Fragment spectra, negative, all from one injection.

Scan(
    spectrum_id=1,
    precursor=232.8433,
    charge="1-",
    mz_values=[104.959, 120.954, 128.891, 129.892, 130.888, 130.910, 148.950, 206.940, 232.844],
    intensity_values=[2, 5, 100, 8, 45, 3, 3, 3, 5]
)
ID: Likely inorganic or metal-containing ion. tR 5.3 min. CE 40.

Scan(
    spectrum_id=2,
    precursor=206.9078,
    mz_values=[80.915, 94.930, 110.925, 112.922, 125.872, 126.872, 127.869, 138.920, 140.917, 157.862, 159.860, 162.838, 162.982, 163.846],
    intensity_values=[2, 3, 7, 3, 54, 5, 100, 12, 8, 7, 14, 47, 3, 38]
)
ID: Likely inorganic or metal-containing ion. tR 5.3 min. CE 40.

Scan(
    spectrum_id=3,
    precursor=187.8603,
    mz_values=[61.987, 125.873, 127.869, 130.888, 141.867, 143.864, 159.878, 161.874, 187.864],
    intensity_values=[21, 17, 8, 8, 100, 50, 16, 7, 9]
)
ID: Likely inorganic or metal-containing ion. tR 5.3 min. CE 40.

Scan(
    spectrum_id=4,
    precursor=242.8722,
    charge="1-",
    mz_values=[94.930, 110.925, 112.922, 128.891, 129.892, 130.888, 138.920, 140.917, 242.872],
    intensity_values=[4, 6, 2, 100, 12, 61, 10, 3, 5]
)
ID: Likely inorganic or metal-containing ion. tR 5.3 min. CE 40.

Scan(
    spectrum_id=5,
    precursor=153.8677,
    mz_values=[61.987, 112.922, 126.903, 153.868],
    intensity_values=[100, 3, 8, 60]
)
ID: Likely inorganic or metal-containing ion. tR 5.3 min. CE 40.

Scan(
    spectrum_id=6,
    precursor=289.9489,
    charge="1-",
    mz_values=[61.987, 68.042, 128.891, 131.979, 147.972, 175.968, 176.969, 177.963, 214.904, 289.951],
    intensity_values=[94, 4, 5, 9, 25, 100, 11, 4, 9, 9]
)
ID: Likely inorganic or metal-containing ion. tR 5.3 min. CE 40.

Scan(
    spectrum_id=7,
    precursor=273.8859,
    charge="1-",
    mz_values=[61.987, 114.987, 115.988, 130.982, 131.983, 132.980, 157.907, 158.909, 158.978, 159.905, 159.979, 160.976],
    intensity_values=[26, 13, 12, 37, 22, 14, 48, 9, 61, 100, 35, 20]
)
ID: Likely inorganic or metal-containing ion. tR 5.3 min. CE 40.

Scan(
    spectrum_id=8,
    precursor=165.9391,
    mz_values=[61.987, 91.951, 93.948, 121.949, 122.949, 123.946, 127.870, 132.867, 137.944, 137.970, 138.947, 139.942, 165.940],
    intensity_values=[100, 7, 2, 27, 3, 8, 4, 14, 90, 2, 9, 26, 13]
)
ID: Likely inorganic or metal-containing ion. tR 5.3 min. CE 40.

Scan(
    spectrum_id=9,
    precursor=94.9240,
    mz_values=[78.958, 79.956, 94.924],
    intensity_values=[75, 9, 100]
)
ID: Likely inorganic or metal-containing ion. A better scan would help confirm this. tR 5.3 min. CE 40.

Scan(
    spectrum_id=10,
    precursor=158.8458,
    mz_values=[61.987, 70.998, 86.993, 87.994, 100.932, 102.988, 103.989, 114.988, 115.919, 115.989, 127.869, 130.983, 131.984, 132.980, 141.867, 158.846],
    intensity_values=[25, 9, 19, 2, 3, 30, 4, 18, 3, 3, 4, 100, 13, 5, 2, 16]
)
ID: Likely inorganic or metal-containing ion. A better scan would help confirm this. The spectrum may be mixed. tR 5.3 min. CE 40.

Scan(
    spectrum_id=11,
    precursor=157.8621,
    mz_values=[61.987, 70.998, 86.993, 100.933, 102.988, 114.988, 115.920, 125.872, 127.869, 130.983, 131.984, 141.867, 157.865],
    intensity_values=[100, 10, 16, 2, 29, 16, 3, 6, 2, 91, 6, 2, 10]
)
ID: Likely inorganic or metal-containing ion. The spectrum may be mixed. tR 5.3 min. CE 40.

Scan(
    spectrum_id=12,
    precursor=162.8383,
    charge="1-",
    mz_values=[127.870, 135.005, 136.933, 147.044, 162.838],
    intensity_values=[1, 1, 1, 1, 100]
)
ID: Likely inorganic or metal-containing ion. A better scan would help confirm this. tR 5.3 min. CE 40.

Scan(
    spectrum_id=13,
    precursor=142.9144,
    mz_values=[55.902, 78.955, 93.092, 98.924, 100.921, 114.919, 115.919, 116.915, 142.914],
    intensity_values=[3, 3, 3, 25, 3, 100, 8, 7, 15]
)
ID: Likely inorganic or metal-containing ion. tR 5.3 min. CE 40.

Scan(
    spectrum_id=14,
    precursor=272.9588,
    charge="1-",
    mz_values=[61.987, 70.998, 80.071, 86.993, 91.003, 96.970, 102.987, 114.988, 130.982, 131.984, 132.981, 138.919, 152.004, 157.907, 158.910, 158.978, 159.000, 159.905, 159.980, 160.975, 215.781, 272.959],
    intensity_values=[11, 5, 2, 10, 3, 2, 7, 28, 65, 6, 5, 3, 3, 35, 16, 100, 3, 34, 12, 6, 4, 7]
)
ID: Likely inorganic or metal-containing ion. tR 5.3 min. CE 40.

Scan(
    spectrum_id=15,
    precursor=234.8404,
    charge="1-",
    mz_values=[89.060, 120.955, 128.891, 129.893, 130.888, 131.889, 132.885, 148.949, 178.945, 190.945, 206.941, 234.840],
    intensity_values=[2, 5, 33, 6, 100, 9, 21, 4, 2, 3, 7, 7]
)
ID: Likely inorganic or metal-containing ion. tR 5.3 min. CE 40.

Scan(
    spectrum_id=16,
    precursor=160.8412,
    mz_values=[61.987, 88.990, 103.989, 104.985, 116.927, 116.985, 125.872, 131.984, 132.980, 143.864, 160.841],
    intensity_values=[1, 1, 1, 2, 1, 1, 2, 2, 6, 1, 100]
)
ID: Likely inorganic or metal-containing ion. tR 5.3 min. CE 40.

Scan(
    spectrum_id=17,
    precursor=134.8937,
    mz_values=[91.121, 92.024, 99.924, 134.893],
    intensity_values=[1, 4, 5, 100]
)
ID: Likely inorganic or metal-containing ion. A better scan would help confirm this. tR 5.3 min. CE 40.

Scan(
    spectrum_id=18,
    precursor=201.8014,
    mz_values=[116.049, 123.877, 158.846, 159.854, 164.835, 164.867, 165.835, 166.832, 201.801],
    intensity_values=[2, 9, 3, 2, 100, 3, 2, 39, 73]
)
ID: Likely inorganic or metal-containing ion. tR 5.3 min. CE 40.

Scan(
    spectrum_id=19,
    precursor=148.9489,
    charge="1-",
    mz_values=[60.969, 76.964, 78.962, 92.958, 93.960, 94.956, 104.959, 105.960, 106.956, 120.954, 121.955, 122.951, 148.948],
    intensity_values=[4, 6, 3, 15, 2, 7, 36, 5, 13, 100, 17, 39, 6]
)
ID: Likely inorganic or metal-containing ion. tR 5.3 min. CE 40.

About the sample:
Species: Homo sapiens
Acquired on: Thermo Q Exactive HF-X Orbitrap
Material: gastric cancer cells
Genotype: ESRP1 knockdown (shRNA)
Strain: SNU-668 Erastin-resistant
Method: negative ion mode
Sample: sample source: siESRP1_4
Dataset: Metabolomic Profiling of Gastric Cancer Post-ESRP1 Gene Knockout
